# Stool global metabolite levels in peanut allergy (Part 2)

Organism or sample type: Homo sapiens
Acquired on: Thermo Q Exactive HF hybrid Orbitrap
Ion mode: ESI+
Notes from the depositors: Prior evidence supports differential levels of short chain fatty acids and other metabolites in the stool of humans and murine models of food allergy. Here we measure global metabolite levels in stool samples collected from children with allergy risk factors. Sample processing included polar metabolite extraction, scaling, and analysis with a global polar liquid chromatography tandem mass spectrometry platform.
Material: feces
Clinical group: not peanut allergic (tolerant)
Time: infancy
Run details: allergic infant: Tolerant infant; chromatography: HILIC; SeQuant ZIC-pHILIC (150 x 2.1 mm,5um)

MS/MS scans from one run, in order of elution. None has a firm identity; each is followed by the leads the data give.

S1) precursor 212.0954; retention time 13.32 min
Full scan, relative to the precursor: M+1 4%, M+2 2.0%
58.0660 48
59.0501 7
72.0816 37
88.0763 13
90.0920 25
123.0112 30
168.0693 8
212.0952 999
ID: Ion formula C7H18NO4S+; adduct and structure open. Class: Organic sulfonic acids and derivatives. Confidence 1.00.
Peak assignments: 212.0952 = C7H18NO4S+ (precursor); 168.0693 = C5H14NO3S+ (loss of C2H4O); 123.0112 = C3H7O3S+ (loss of C4H11NO); 90.0920 = C4H12NO+; 88.0763 = C4H10NO+; 72.0816 = C4H10N+; 59.0501 = C3H7O+; 58.0660 = C3H8N+
Ranked candidates for C7H17NO4S [M+H]+: C[N+](C)(CCO)CCCS(=O)(=O)[O-] 30%; other 70%

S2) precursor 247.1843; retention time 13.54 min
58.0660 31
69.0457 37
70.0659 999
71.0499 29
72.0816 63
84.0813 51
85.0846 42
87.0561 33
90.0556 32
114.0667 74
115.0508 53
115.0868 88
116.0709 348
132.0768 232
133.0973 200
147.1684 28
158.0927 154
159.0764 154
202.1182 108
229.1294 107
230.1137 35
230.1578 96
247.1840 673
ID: Fragments with one fitting formula: 115.0868 C5H11N2O+, 84.0813 C5H10N+, 70.0659 C4H8N+. No formula scored well. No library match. The spectrum may be mixed.

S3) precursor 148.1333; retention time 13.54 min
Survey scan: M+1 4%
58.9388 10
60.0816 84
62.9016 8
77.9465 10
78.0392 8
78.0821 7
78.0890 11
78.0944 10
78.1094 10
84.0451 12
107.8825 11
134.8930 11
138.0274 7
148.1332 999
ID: Tentative composition C7H18NO2+.

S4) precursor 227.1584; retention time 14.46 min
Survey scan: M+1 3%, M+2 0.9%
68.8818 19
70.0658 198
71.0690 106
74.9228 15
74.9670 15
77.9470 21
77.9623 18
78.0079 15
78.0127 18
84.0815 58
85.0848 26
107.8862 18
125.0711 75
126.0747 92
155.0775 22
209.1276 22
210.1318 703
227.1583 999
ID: Ion formula C11H20N3O2+; adduct and structure open. What was isolated is the M+1 isotope of that ion.

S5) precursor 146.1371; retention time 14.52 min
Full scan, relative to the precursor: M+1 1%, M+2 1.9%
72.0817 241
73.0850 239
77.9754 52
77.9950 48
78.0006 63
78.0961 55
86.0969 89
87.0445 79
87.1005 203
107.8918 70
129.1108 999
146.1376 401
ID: Mass differences fit NH3 to 129.1108. No formula scored well. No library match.

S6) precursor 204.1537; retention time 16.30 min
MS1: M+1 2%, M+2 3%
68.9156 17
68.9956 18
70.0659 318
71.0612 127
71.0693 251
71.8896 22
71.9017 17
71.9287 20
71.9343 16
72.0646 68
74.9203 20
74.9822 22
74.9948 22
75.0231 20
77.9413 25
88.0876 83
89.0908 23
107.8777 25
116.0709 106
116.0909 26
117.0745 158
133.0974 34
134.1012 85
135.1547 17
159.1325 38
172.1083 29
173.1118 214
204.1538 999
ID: Mass differences fit CH5N to 173.1118, CH3NO to 159.1325. Fragments with one fitting formula: 88.0876 C3H10N3+, 71.0612 C3H7N2+, 70.0659 C4H8N+. No formula scored well. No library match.

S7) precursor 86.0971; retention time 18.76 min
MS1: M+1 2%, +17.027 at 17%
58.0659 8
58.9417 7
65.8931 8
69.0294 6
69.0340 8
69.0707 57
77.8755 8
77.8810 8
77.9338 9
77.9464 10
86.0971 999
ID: Mass differences fit NH3 to 69.0707, C2H4 to 58.0659. Fragments with one fitting formula: 69.0707 C5H9+, 58.0659 C3H8N+. No formula scored well. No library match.

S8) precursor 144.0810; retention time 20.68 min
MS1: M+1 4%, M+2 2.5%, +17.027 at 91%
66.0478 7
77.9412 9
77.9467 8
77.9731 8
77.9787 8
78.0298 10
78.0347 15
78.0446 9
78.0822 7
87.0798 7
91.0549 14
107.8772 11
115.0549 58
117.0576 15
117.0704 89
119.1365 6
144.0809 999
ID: Tentative composition C10H10N+. The call may need more than this one scan. Confidence 0.84.
Peak assignments: 144.0809 = C10H10N+ (precursor); 117.0704 = C9H9+ (loss of HCN); 115.0549 = C9H7+ (loss of CH3N); 91.0549 = C7H7+ (loss of C3H3N); 78.0347 = C5H4N+ (loss of C5H6)

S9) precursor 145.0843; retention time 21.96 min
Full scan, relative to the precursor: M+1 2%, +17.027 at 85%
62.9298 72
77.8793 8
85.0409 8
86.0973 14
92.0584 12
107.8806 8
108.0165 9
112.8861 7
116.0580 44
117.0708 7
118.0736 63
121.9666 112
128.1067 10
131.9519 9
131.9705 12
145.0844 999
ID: Ion formula C10H10N+; adduct and structure open. What was isolated is the M+1 isotope of that ion.

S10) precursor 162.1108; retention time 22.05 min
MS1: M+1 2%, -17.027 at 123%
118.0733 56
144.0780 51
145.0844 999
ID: Ion formula C10H13N2+; adduct and structure open. What was isolated is the M+1 isotope of that ion.

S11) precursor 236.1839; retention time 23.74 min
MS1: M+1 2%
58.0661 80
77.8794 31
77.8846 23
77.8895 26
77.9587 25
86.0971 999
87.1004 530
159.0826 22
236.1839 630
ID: Likely formula C14H22N2O ([M+H]+, ion C14H23N2O+). What was isolated is the M+1 isotope of that ion. Confidence 0.92.

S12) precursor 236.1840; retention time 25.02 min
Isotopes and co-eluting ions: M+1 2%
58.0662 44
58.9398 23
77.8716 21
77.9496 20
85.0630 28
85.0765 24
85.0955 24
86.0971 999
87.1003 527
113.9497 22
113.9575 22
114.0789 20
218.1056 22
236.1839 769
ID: Likely formula C14H22N2O ([M+H]+, ion C14H23N2O+). What was isolated is the M+1 isotope of that ion. Confidence 0.92.

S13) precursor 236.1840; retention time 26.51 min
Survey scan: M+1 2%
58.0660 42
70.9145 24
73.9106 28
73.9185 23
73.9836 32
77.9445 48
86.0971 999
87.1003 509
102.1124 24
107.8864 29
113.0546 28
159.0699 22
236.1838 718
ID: Likely formula C14H22N2O ([M+H]+, ion C14H23N2O+). What was isolated is the M+1 isotope of that ion. Confidence 0.92.

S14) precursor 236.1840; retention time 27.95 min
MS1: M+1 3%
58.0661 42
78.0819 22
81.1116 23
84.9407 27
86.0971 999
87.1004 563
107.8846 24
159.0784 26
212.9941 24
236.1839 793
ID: Likely formula C14H22N2O ([M+H]+, ion C14H23N2O+). What was isolated is the M+1 isotope of that ion. Confidence 0.92.
